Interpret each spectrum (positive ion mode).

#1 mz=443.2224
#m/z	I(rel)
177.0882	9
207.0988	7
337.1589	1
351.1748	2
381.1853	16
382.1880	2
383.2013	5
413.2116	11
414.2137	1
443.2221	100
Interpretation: [M+Na]+ of C16H32N6O7; a weak lead is COCOCN(COC)c1nc(N(COC)COC)nc(N(COC)COC)n1 or something close to it. (p = 0.51). Retention 271 s.
Ranked candidates for C16H32N6O7 [M+Na]+: COCOCN(COC)c1nc(N(COC)COC)nc(N(COC)COC)n1: 27%; COCN(COC)c1nc(N(COC)COC)nc(N(COC)COCCO)n1 (in silico): 12%; none of these: 61%
Fragment ions: m/z 443.2221 C16H32N6NaO7+ (precursor); m/z 413.2116 C15H30N6NaO6+; m/z 383.2013 C14H28N6NaO5+; m/z 381.1853 C14H26N6NaO5+; m/z 351.1748 C13H24N6NaO4+; m/z 337.1589 C12H22N6NaO4+

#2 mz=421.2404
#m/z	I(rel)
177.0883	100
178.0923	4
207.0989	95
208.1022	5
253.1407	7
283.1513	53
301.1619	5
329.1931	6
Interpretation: Likely COCOCN(COC)c1nc(N(COC)COC)nc(N(COC)COC)n1 (C16H32N6O7, [M+H]+). (p = 0.76). Retention 271 s.
Ranked candidates for C16H32N6O7 [M+H]+: COCOCN(COC)c1nc(N(COC)COC)nc(N(COC)COC)n1: 76%; none of these: 24%
Fragment ions: m/z 329.1931 C13H25N6O4+; m/z 301.1619 C11H21N6O4+; m/z 207.0989 C8H11N6O+; m/z 177.0883 C7H9N6+

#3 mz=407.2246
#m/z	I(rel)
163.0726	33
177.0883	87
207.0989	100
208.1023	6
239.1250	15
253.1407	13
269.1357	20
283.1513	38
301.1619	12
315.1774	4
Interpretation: Ion C15H31N6O7+, likely [M+H]+ of C15H30N6O7; structure open. (p = 0.75). Retention 271 s.
Ranked candidates for C15H30N6O7 [M+H]+: COCOCN(COC)c1nc(N(CO)COC)nc(N(COC)COC)n1: 49%; none of these: 51%
Fragment ions: m/z 315.1774 C12H23N6O4+; m/z 301.1619 C11H21N6O4+; m/z 207.0989 C8H11N6O+; m/z 177.0883 C7H9N6+; m/z 163.0726 C6H7N6+

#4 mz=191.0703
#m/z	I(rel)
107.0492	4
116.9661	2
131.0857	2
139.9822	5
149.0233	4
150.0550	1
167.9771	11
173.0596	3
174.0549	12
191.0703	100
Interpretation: Ion formula probably C11H11O3+. A better scan would help confirm this. Retention 272 s.

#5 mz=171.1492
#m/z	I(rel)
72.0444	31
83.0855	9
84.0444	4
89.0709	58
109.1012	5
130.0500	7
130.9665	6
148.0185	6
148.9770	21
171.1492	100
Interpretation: [M+H]+ of C9H18N2O; best candidate, uncertain: 3-Cyclohexyl-1,1-dimethylurea, CN(C)C(=O)NC1CCCCC1. (p = 0.52). Retention 272 s.
Ranked candidates for C9H18N2O [M+H]+: 3-Cyclohexyl-1,1-dimethylurea, CN(C)C(=O)NC1CCCCC1: 52%; none of these: 48%
Fragment ions: m/z 171.1492 C9H19N2O+ (precursor); m/z 109.1012 C8H13+; m/z 89.0709 C3H9N2O+; m/z 84.0444 C4H6NO+; m/z 83.0855 C6H11+; m/z 72.0444 C3H6NO+

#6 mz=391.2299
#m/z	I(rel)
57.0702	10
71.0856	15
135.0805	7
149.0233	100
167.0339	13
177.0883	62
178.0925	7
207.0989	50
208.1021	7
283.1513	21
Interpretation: Likely Hexa(methoxymethyl)melamine, COCN(COC)c1nc(N(COC)COC)nc(N(COC)COC)n1 (C15H30N6O6, [M+H]+). (p = 0.77). Retention 273 s.
Ranked candidates for C15H30N6O6 [M+H]+: Hexa(methoxymethyl)melamine, COCN(COC)c1nc(N(COC)COC)nc(N(COC)COC)n1: 77%; none of these: 23%
Fragment ions: m/z 207.0989 C8H11N6O+; m/z 177.0883 C7H9N6+; m/z 167.0339 C8H7O4+; m/z 149.0233 C8H5O3+; m/z 135.0805 C9H11O+; m/z 71.0856 C5H11+; m/z 57.0702 C4H9+

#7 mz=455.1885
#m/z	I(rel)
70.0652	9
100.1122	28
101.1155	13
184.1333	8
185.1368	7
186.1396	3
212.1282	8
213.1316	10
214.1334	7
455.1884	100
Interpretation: Low-mass fragments fit 100.1122 C6H14N+, 70.0652 C4H8N+. Possible markers: 70.0652 (proline immonium). Formula: undetermined. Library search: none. Retention 274 s.

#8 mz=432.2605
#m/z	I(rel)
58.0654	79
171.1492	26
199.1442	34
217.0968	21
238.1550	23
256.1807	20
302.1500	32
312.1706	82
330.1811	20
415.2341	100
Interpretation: [M+NH4]+ of C22H30N4O4; a weak lead is Tentoxin, CC(C)CC1NC(=O)C(C)N(C)C(=O)CNC(=O)C(=Cc2ccccc2)N(C)C1=O or something close to it. Likely class: Carboxylic acids and derivatives. (p = 0.66). Retention 275 s.
Ranked candidates for C22H30N4O4 [M+NH4]+: Tentoxin, CC(C)CC1NC(=O)C(C)N(C)C(=O)CNC(=O)C(=Cc2ccccc2)N(C)C1=O: 66%; none of these: 34%
Fragment ions: m/z 415.2341 C22H31N4O4+; m/z 330.1811 C18H24N3O3+; m/z 312.1706 C18H22N3O2+; m/z 302.1500 C16H20N3O3+; m/z 256.1807 C16H22N3+; m/z 238.1550 C12H20N3O2+; m/z 217.0968 C12H13N2O2+; m/z 199.1442 C10H19N2O2+; m/z 171.1492 C9H19N2O+; m/z 58.0654 C3H8N+

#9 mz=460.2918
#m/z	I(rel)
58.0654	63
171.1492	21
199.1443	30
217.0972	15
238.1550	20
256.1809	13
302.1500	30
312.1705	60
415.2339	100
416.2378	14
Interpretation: Losses from the precursor: C2H7N to 415.2339. Low-mass fragments fit 171.1492 C9H19N2O+, 58.0654 C3H8N+. Formula candidates: C24H38N5O4+, score 0.29. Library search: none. Retention 275 s.

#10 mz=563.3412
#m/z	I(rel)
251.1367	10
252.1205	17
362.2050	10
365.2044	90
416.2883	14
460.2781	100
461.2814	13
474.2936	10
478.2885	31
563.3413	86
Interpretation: Ion C27H48N4NaO7+, likely [M+Na]+ of C27H48N4O7; structure open. (p = 0.81). Retention 276 s.
Fragment ions: m/z 563.3413 C27H48N4NaO7+ (precursor); m/z 478.2885 C23H41N3NaO6+; m/z 474.2936 C24H41N3NaO5+; m/z 460.2781 C23H39N3NaO5+; m/z 416.2883 C22H39N3NaO3+; m/z 362.2050 C17H29N3NaO4+; m/z 252.1205 C11H19NNaO4+; m/z 251.1367 C11H20N2NaO3+

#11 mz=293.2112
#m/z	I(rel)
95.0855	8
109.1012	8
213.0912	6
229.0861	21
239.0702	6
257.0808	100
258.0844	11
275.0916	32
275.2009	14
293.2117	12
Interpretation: Composition C18H29O3+; not identified further. Much of the strong signal is not assigned to this ion. Retention 276 s.

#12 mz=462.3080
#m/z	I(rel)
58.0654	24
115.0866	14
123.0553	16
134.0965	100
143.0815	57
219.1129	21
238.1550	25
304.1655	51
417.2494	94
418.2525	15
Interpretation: Losses from the precursor: C2H7N to 417.2494. Low-mass fragments fit 143.0815 C6H11N2O2+, 134.0965 C9H12N+, 123.0553 C6H7N2O+, 115.0866 C5H11N2O+, 58.0654 C3H8N+. Formula candidates: C24H40N5O4+, score 0.15. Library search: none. Retention 276 s.

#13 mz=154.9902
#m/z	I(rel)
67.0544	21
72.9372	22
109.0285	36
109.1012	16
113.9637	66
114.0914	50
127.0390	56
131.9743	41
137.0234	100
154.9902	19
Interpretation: Reads as iron adduct ion (FeC4H7N2O+). A better scan would help confirm this. (p = 0.91). Retention 279 s.

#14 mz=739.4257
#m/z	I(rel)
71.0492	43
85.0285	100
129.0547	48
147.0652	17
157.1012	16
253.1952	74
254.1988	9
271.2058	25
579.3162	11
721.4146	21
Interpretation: [M+H]+ of C39H62O13; a weak lead is CC1OC(OC2C(OC3CCC4(C)C(=CCC5C4CCC4(C)C5CC5OC6(CCC(CO)CO6)C(C)C54)C3)OC(CO)C(O)C2O)C(O)C(O)C1O or something close to it. (p = 0.52). Retention 279 s.
Fragment ions: m/z 721.4146 C39H61O12+; m/z 579.3162 C31H47O10+; m/z 271.2058 C19H27O+; m/z 253.1952 C19H25+; m/z 157.1012 C12H13+; m/z 147.0652 C6H11O4+; m/z 129.0547 C6H9O3+; m/z 85.0285 C4H5O2+; m/z 71.0492 C4H7O+

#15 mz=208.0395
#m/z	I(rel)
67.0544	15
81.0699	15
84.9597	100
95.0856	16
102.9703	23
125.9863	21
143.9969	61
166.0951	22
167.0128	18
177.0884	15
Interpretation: Formula: undetermined. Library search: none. Retention 280 s.

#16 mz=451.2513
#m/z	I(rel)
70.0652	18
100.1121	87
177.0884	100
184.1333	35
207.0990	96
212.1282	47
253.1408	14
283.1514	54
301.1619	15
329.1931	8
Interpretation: Low-mass fragments fit 100.1121 C6H14N+, 70.0652 C4H8N+. Possible markers: 70.0652 (proline immonium). Formula: undetermined. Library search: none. Retention 280 s.

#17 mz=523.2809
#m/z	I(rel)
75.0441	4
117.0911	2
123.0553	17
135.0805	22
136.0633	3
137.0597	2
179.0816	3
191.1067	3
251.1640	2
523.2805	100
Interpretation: Ion C30H39N2O6+, likely [M]+ of C30H39N2O6; structure open. (p = 0.76). Retention 282 s.
Fragment ions: m/z 523.2805 C30H39N2O6+ (precursor); m/z 251.1640 C15H23O3+; m/z 191.1067 C12H15O2+; m/z 179.0816 C9H11N2O2+; m/z 137.0597 C8H9O2+; m/z 136.0633 C7H8N2O+•; m/z 135.0805 C9H11O+; m/z 123.0553 C6H7N2O+; m/z 117.0911 C6H13O2+; m/z 75.0441 C3H7O2+

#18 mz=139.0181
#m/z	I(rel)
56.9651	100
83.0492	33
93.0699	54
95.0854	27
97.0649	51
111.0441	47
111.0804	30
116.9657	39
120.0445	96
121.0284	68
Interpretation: Reads as calcium adduct ion (CaC4H7N2O+). A better scan would help confirm this. (p = 0.77). Retention 282 s.

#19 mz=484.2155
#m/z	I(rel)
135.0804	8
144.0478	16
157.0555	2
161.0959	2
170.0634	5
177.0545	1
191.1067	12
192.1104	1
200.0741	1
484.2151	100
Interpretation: Low-mass fragments fit 135.0804 C9H11O+. Formula candidates: C27H34NO5S+, score 0.50. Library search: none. Retention 284 s.

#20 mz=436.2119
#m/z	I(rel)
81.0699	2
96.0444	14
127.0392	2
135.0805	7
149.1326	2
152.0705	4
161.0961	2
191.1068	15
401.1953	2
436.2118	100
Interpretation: Ion formula probably C26H30NO5+. (p = 0.79). Retention 285 s.
Fragment ions: m/z 436.2118 C26H30NO5+ (precursor); m/z 191.1068 C12H15O2+; m/z 161.0961 C11H13O+; m/z 152.0705 C8H10NO2+; m/z 149.1326 C11H17+; m/z 135.0805 C9H11O+; m/z 127.0392 C6H7O3+; m/z 96.0444 C5H6NO+; m/z 81.0699 C6H9+

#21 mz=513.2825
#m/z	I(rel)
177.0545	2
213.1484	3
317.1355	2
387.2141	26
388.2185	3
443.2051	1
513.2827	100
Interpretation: Ion C28H42NaO7+, likely [M+Na]+ of C28H42O7; structure open. (p = 0.77). Retention 286 s.
Fragment ions: m/z 513.2827 C28H42NaO7+ (precursor); m/z 443.2051 C23H32NaO7+; m/z 387.2141 C21H32NaO5+; m/z 317.1355 C16H22NaO5+; m/z 213.1484 C12H21O3+; m/z 177.0545 C10H9O3+

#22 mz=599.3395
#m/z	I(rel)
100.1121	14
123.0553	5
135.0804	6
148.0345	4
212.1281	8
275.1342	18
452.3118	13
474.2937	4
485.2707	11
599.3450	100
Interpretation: Low-mass fragments fit 135.0804 C9H11O+, 123.0553 C6H7N2O+, 100.1121 C6H14N+. Formula candidates: C27H47N6O9+, score 0.25. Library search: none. Retention 289 s.

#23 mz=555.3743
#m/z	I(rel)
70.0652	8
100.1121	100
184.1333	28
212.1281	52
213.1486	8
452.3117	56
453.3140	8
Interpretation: Ion C28H51N4O7+, likely [M+H]+ of C28H50N4O7; structure open. (p = 0.86). Retention 289 s.
Fragment ions: m/z 452.3117 C24H42N3O5+; m/z 213.1486 C12H21O3+; m/z 212.1281 C11H18NO3+; m/z 184.1333 C10H18NO2+; m/z 100.1121 C6H14N+; m/z 70.0652 C4H8N+

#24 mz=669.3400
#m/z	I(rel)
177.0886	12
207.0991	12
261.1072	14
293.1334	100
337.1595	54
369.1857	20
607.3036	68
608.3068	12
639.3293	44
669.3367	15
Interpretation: Ion formula probably C24H46N12NaO9+. (p = 0.68). Retention 291 s.
Ranked candidates for C24H46N12O9 [M+Na]+: COCN(COC)c1nc(NCOCNc2nc(N(COC)COC)nc(N(COC)COC)n2)nc(N(COC)COC)n1: 18%; none of these: 82%
Fragment ions: m/z 669.3367 C24H46N12NaO9+ (precursor); m/z 639.3293 C23H44N12NaO8+; m/z 607.3036 C22H40N12NaO7+; m/z 261.1072 C9H14N6NaO2+

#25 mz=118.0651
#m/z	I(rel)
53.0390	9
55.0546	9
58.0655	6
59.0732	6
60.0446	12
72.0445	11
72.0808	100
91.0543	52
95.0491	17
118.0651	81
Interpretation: Ion formula probably C8H8N+. Retention 293 s.

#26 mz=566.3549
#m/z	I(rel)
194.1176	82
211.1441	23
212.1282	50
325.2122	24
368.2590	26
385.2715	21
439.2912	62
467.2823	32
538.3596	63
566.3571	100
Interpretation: [M+H]+ of C28H47N5O7; a weak lead is CCC(C)C1NC(=O)C2CCCN2C(=O)C(CC(C)C)OC(=O)CCNC(=O)C(C)NC(=O)C(C(C)C)NC1=O or something close to it. (p = 0.51). Retention 294 s.
Ranked candidates for C28H47N5O7 [M+H]+: CCC(C)C1NC(=O)C2CCCN2C(=O)C(CC(C)C)OC(=O)CCNC(=O)C(C)NC(=O)C(C(C)C)NC1=O: 15%; none of these: 85%
Fragment ions: m/z 566.3571 C28H48N5O7+ (precursor); m/z 538.3596 C27H48N5O6+; m/z 439.2912 C22H39N4O5+; m/z 385.2715 C23H35N3O2+•; m/z 368.2590 C24H34NO2+; m/z 325.2122 C17H29N2O4+; m/z 212.1282 C11H18NO3+; m/z 211.1441 C11H19N2O2+; m/z 194.1176 C11H16NO2+

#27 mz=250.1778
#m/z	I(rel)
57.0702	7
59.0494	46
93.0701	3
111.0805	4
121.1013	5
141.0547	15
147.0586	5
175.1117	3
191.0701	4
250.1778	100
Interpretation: [M+Na]+ of C13H25NO2; a weak lead is 13-aminotridec-8-enoic acid, NCCCCC=CCCCCCCC(=O)O or something close to it. Likely class: Fatty Acyls. This ion alone may not settle the call. (p = 0.59). Retention 294 s.
Fragment ions: m/z 250.1778 C13H25NNaO2+ (precursor); m/z 121.1013 C9H13+; m/z 111.0805 C7H11O+; m/z 93.0701 C7H9+; m/z 59.0494 C3H7O+; m/z 57.0702 C4H9+

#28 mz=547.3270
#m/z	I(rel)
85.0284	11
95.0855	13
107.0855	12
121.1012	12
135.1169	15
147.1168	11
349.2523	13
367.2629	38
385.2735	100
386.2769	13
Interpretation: Ion C31H47O8+, likely [M+H]+ of C31H46O8; structure open. (p = 0.85). Retention 295 s.
Fragment ions: m/z 385.2735 C25H37O3+; m/z 367.2629 C25H35O2+; m/z 349.2523 C25H33O+; m/z 147.1168 C11H15+; m/z 135.1169 C10H15+; m/z 121.1012 C9H13+; m/z 107.0855 C8H11+; m/z 95.0855 C7H11+; m/z 85.0284 C4H5O2+

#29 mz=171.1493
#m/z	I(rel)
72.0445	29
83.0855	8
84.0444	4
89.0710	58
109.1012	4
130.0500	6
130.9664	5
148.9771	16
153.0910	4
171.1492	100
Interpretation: [M+H]+ of C9H18N2O; best candidate, uncertain: 3-Cyclohexyl-1,1-dimethylurea, CN(C)C(=O)NC1CCCCC1. (p = 0.52). Retention 295 s.
Ranked candidates for C9H18N2O [M+H]+: 3-Cyclohexyl-1,1-dimethylurea, CN(C)C(=O)NC1CCCCC1: 52%; none of these: 48%
Fragment ions: m/z 171.1492 C9H19N2O+ (precursor); m/z 109.1012 C8H13+; m/z 89.0710 C3H9N2O+; m/z 84.0444 C4H6NO+; m/z 83.0855 C6H11+; m/z 72.0445 C3H6NO+

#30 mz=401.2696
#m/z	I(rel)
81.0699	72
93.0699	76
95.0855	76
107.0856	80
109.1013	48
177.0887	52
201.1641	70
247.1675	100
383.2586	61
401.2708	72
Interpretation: Composition C25H37O4+; not identified further. (p = 0.99). Retention 297 s.
Fragment ions: m/z 401.2708 C25H37O4+ (precursor); m/z 383.2586 C25H35O3+; m/z 201.1641 C15H21+; m/z 109.1013 C8H13+; m/z 107.0856 C8H11+; m/z 95.0855 C7H11+; m/z 93.0699 C7H9+; m/z 81.0699 C6H9+

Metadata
Acquired on: Q Exactive
Preparation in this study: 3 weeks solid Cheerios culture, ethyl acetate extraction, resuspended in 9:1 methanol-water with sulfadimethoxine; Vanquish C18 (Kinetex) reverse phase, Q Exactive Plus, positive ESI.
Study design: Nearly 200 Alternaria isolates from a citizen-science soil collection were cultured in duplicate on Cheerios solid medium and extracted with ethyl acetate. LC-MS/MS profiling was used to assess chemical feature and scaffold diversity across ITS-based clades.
Extract: ethyl acetate
Run type: medium control
Material: fungal culture extract
Time: 3 weeks
Method: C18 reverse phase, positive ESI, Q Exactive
Data set: Chemical and Genetic Fungal Diversity
Keywords: LCMS, ALTERNARIA
